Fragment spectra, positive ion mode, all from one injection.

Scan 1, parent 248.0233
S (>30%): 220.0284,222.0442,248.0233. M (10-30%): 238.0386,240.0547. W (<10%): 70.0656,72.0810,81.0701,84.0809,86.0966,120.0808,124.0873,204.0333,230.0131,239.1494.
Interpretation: Probably not a sample metabolite as such: calcium adduct ion, CaC10H10NO4+. (p = 0.82). Retention time: 2.3 min.

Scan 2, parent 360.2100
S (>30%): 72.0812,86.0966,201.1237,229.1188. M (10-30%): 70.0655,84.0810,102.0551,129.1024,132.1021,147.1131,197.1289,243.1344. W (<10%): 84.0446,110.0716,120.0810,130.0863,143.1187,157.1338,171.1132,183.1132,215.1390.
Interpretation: Small ions: 157.1338 C8H17N2O+, 147.1131 C6H15N2O2+, 143.1187 C7H15N2O+, 132.1021 C6H14NO2+, 130.0863 C6H12NO2+, 129.1024 C6H13N2O+, 120.0810 C8H10N+, 102.0551 C4H8NO2+, 86.0966 C5H12N+, 84.0810 C5H10N+, 84.0446 C4H6NO+, 72.0812 C4H10N+, 70.0655 C4H8N+. Retention time: 2.4 min.

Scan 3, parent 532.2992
S (>30%): 70.0655 [C4H8N+],72.0811 [C4H10N+],86.0966 [C5H12N+],231.0978 [C9H15N2O5+]. M (10-30%): 74.0604 [C3H8NO+],84.0445 [C4H6NO+],84.0810 [C5H10N+],101.0712 [C4H9N2O+],110.0714 [C5H8N3+],129.1024 [C6H13N2O+],147.1129 [C6H15N2O2+],173.1285 [C8H17N2O2+],185.1651 [C10H21N2O+],201.1238 [C9H17N2O3+],203.1029 [C8H15N2O4+],344.1813 [C15H26N3O6+]. W (<10%): 102.0551 [C4H8NO2+],120.0809 [C8H10N+],130.0860 [C6H12NO2+],136.0759 [C8H10NO+],213.1601 [C11H21N2O2+],215.1386 [C10H19N2O3+].
Interpretation: Ion formula probably C23H42N5O9+. This scan alone may not settle the call. (p = 0.55). Retention time: 2.4 min.

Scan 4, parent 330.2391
S (>30%): 72.0812 [C4H10N+],86.0967 [C5H12N+],185.1653 [C10H21N2O+]. M (10-30%): 136.0760 [C8H10NO+],213.1601 [C11H21N2O2+]. W (<10%): 70.0655 [C4H8N+],84.0810 [C5H10N+],120.0811 [C8H10N+],217.1550 [C10H21N2O3+],231.1709 [C11H23N2O3+].
Interpretation: C16H32N3O4+; most likely C16H31N3O4 as [M+H]+. No structure assigned. Class: Polypeptides. (p = 1.00). Retention time: 2.4 min.
Possible structures for C16H31N3O4 [M+H]+ (probability): Leu-Val-Val, CC(C)CC(N)C(=O)NC(C(=O)NC(C(=O)O)C(C)C)C(C)C (0.11) | Ile-Val-Val, CCC(C)C(N)C(=O)NC(C(=O)NC(C(=O)O)C(C)C)C(C)C (0.05) | Val-Ile-Val, CCC(C)C(NC(=O)C(N)C(C)C)C(=O)NC(C(=O)O)C(C)C (0.05) | Val-Leu-Val, CC(C)CC(NC(=O)C(N)C(C)C)C(=O)NC(C(=O)O)C(C)C (0.03) | not listed (0.76)

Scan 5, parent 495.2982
S (>30%): 72.0812 [C4H10N+],86.0967 [C5H12N+],495.2994 [precursor]. M (10-30%): 70.0656 [C4H8N+],84.0811 [C5H10N+],100.0758 [C5H10NO+],110.0719 [C5H8N3+],112.1121 [C7H14N+],120.0812 [C8H10N+],129.1023 [C6H13N2O+],136.0758 [C8H10NO+],155.1180 [C8H15N2O+],157.1341 [C8H17N2O+],185.1291 [C9H17N2O2+],466.2715 [C27H36N3O4+]. W (<10%): 74.0605 [C3H8NO+],84.0448 [C4H6NO+],102.0552 [C4H8NO2+],130.0864 [C6H12NO2+],147.1130 [C6H15N2O2+],182.0819 [C9H12NO3+],293.1138.
Interpretation: C28H39N4O4+; most likely C28H38N4O4 as [M+H]+. No structure assigned. (p = 0.77). Retention time: 2.4 min.
Possible structures for C28H38N4O4 [M+H]+ (probability): O=C1CC2NCCCNCCCCN(CCCN1)C(=O)CCc1ccc(O)c(c1)Oc1ccc2cc1 (in silico) (0.17) | not listed (0.83)

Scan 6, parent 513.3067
S (>30%): 70.0656 [C4H8N+],72.0812 [C4H10N+],84.0810 [C5H10N+],86.0967 [C5H12N+],110.0718 [C5H8N3+],112.1122 [C7H14N+],120.0810 [C8H10N+],129.1025 [C6H13N2O+],129.1388 [C7H17N2+],136.0758 [C8H10NO+],155.0818 [C7H11N2O2+],254.1509 [C12H20N3O3+]. M (10-30%): 84.0447 [C4H6NO+],98.0966 [C6H12N+],100.0757 [C5H10NO+],116.0708 [C5H10NO2+],130.0864 [C6H12NO2+],147.1129 [C6H15N2O2+],169.1337 [C9H17N2O+],187.1082 [C8H15N2O3+],251.0708 [C16H11O3+],368.1491 [C21H22NO5+].
Interpretation: Ion formula probably C28H41N4O5+. This ion alone may not settle the call. (p = 0.76). Retention time: 2.4 min.

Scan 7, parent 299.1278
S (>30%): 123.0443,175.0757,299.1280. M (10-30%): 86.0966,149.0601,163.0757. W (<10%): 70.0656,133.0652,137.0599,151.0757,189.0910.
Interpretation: Small ions: 123.0443 C7H7O2+, 86.0966 C5H12N+. Retention time: 2.5 min.

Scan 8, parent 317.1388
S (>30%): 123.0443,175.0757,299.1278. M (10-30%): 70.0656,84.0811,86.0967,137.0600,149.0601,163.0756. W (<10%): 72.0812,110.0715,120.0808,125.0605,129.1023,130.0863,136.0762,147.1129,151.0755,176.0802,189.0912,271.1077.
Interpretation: Precursor loses H2O to 299.1278. Small ions: 147.1129 C6H15N2O2+, 136.0762 C8H10NO+, 130.0863 C6H12NO2+, 129.1023 C6H13N2O+, 125.0605 C7H9O2+, 123.0443 C7H7O2+, 120.0808 C8H10N+, 110.0715 C5H8N3+, 86.0967 C5H12N+, 84.0811 C5H10N+, 72.0812 C4H10N+, 70.0656 C4H8N+. Retention time: 2.5 min.

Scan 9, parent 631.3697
S (>30%): 70.0656 [C4H8N+],72.0812 [C4H10N+],86.0967 [C5H12N+],254.1503 [C12H20N3O3+]. M (10-30%): 74.0604 [C3H8NO+],84.0447 [C4H6NO+],84.0810 [C5H10N+],101.0710 [C4H9N2O+],102.0550 [C4H8NO2+],110.0716 [C5H8N3+],129.1028 [C6H13N2O+],136.0757 [C8H10NO+],143.1181 [C7H15N2O+],148.0610 [C5H10NO4+],171.1131 [C8H15N2O2+],187.1442 [C9H19N2O2+],201.1234 [C9H17N2O3+],215.1401 [C10H19N2O3+],272.1613 [C12H22N3O4+],367.2350 [C18H31N4O4+]. W (<10%): 247.1291 [C10H19N2O5+],385.2462 [C18H33N4O5+].
Interpretation: Ion formula probably C28H51N6O10+. (p = 0.69). Retention time: 2.5 min.

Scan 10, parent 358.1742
S (>30%): 70.0655 [C4H8N+],72.0812 [C4H10N+],86.0967 [C5H12N+],358.1738 [precursor]. M (10-30%): 74.0604 [C3H8NO+],84.0810 [C5H10N+],110.0716 [C5H8N3+],120.0811 [C8H10N+],129.1024 [C6H13N2O+],130.0866 [C6H12NO2+],136.0761 [C8H10NO+],143.1182 [C7H15N2O+],147.1131 [C6H15N2O2+],188.0684 [C9H11NNaO2+],200.1400 [C9H18N3O2+],211.1057 [C8H16N2NaO3+]. W (<10%): 84.0447 [C4H6NO+],101.0710 [C4H9N2O+],156.0774 [C6H10N3O2+],183.1134 [C9H15N2O2+],187.1449 [C9H19N2O2+],199.1805 [C11H23N2O+].
Interpretation: Ion formula probably C17H25N3NaO4+. (p = 0.64). Retention time: 2.5 min.

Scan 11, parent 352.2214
S (>30%): 86.0967 [C5H12N+],239.1370 [C10H20N2NaO3+],352.2216 [precursor]. M (10-30%): 70.0655 [C4H8N+],72.0812 [C4H10N+],120.0810 [C8H10N+],136.0760 [C8H10NO+],154.0843 [C6H13NNaO2+],159.1132 [C7H15N2O2+]. W (<10%): 84.0447 [C4H6NO+],84.0810 [C5H10N+],87.0998,110.0713 [C5H8N3+],129.1024 [C6H13N2O+],130.0869 [C6H12NO2+],140.0684 [C5H11NNaO2+],143.1179 [C7H15N2O+],147.1130 [C6H15N2O2+],150.0528 [C6H9NNaO2+],166.0869 [C9H12NO2+],187.1085 [C8H15N2O3+],253.1541 [C13H21N2O3+].
Interpretation: C16H31N3NaO4+; most likely C16H31N3O4 as [M+Na]+. No structure assigned. (p = 0.74). Retention time: 2.5 min.
Possible structures for C16H31N3O4 [M+Na]+ (probability): Val-Val-Ile, CCC(C)C(NC(=O)C(NC(=O)C(N)C(C)C)C(C)C)C(=O)O (0.10) | Val-Val-Leu, CC(C)CC(NC(=O)C(NC(=O)C(N)C(C)C)C(C)C)C(=O)O (0.03) | not listed (0.87)

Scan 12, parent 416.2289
S (>30%): 72.0812 [C4H10N+],86.0967 [C5H12N+],110.0715 [C5H8N3+]. M (10-30%): 70.0655 [C4H8N+],84.0810 [C5H10N+],120.0811 [C8H10N+],129.1026 [C6H13N2O+],173.1289 [C8H17N2O2+],200.1397 [C9H18N3O2+],251.1507 [C12H19N4O2+]. W (<10%): 74.0604 [C3H8NO+],84.0446 [C4H6NO+],130.0866 [C6H12NO2+],136.0761 [C8H10NO+],143.1185 [C7H15N2O+],147.1131 [C6H15N2O2+],159.0921 [C10H11N2+],178.1348 [C10H16N3+],201.1239 [C9H17N2O3+],207.1134 [C11H15N2O2+],223.1564 [C11H19N4O+],228.1350 [C10H18N3O3+].
Interpretation: Tentatively CC(C)CC(NC(=O)C(N)Cc1cnc[nH]1)C(=O)NC(Cc1ccccc1)C(=O)O or a related isomer (C21H29N5O4, [M+H]+). Class: Polypeptides. (p = 0.52). Retention time: 2.5 min.
Possible structures for C21H29N5O4 [M+H]+ (probability): CC(C)CC(N)C(=O)NC(Cc1cnc[nH]1)C(=O)NC(Cc1ccccc1)C(=O)O (0.04) | CC(C)CC(NC(=O)C(N)Cc1cnc[nH]1)C(=O)NC(Cc1ccccc1)C(=O)O (0.04) | CCC(C)C(NC(=O)C(N)Cc1cnc[nH]1)C(=O)NC(Cc1ccccc1)C(=O)O (0.03) | not listed (0.89)

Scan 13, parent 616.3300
S (>30%): 70.0655 [C4H8N+],72.0811 [C4H10N+],86.0966 [C5H12N+]. M (10-30%): 74.0605 [C3H8NO+],84.0448 [C4H6NO+],84.0809 [C5H10N+],129.1024 [C6H13N2O+],136.0759 [C8H10NO+],147.0767 [C5H11N2O3+],157.1338 [C8H17N2O+],200.1400 [C9H18N3O2+],258.1091. W (<10%): 87.0556 [C3H7N2O+],102.0554 [C4H8NO2+],119.0808 [C4H11N2O2+],147.1125 [C6H15N2O2+],171.1133 [C8H15N2O2+],173.1292 [C8H17N2O2+],183.1125 [C9H15N2O2+],201.1234 [C9H17N2O3+],228.1358,243.1340 [C11H19N2O4+].
Interpretation: C26H46N7O10+; most likely C26H45N7O10 as [M+H]+. No structure assigned. This scan alone may not settle the call. (p = 0.89). Retention time: 2.5 min.

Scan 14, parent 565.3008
S (>30%): 70.0656 [C4H8N+],72.0811 [C4H10N+],86.0967 [C5H12N+],120.0811 [C8H10N+],136.0760 [C8H10NO+]. M (10-30%): 84.0446 [C4H6NO+],84.0810 [C5H10N+],101.0713 [C4H9N2O+],102.0552 [C4H8NO2+],110.0714 [C5H8N3+],129.1024 [C6H13N2O+],183.1138 [C9H15N2O2+],200.1035 [C8H14N3O3+],221.1286 [C12H17N2O2+],228.1353 [C10H18N3O3+],229.1191,231.1134 [C13H15N2O2+]. W (<10%): 56.0500 [C3H6N+],74.0605 [C3H8NO+],144.0658 [C6H10NO3+],201.1237 [C9H17N2O3+],215.1396 [C10H19N2O3+].
Interpretation: Ion formula probably C26H41N6O8+. This scan alone may not settle the call. (p = 0.74). Retention time: 2.5 min.
Possible structures for C26H40N6O8 [M+H]+ (probability): CC(C)CC(N)C(=O)NC(C(=O)NC(C)C(=O)NC(Cc1ccccc1)C(=O)NC(CC(N)=O)C(=O)O)C(C)O (in silico) (0.11) | not listed (0.89)

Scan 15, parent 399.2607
S (>30%): 70.0655 [C4H8N+],72.0811 [C4H10N+],84.0809 [C5H10N+],86.0966 [C5H12N+],120.0809 [C8H10N+]. M (10-30%): 84.0447 [C4H6NO+],110.0715 [C5H8N3+],129.1022 [C6H13N2O+],130.0863 [C6H12NO2+],136.0757 [C8H10NO+],156.0770 [C6H10N3O2+],169.1337 [C9H17N2O+],191.1180 [C11H15N2O+],197.1285 [C10H17N2O2+],229.1548 [C11H21N2O3+]. W (<10%): 56.0500 [C3H6N+],116.0710 [C5H10NO2+],141.1027 [C7H13N2O+],143.1180 [C7H15N2O+],147.1132 [C6H15N2O2+],169.0977 [C8H13N2O2+],215.1392 [C10H19N2O3+].
Interpretation: Tentatively CCC(C)C(NC(=O)C1CCCN1C(=O)C(NC(=O)C(C)N)C(C)C)C(=O)O or a related isomer (C19H34N4O5, [M+H]+). (p = 0.52). Retention time: 2.5 min.
Possible structures for C19H34N4O5 [M+H]+ (probability): CCC(C)C(NC(=O)C1CCCN1C(=O)C(NC(=O)C(C)N)C(C)C)C(=O)O (0.12) | CCC(C)C(NC(=O)C1CCCN1C(=O)C(C)NC(=O)C(N)C(C)C)C(=O)O (in silico) (0.04) | not listed (0.84)

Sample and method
Species: Mus musculus
MS platform: Q Exactive
Extract: methanol-water (1:1)
Method: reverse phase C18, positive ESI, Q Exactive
Project: ABX 3D Mouse Plates 1-16
Keywords: 3DMouse
MassIVE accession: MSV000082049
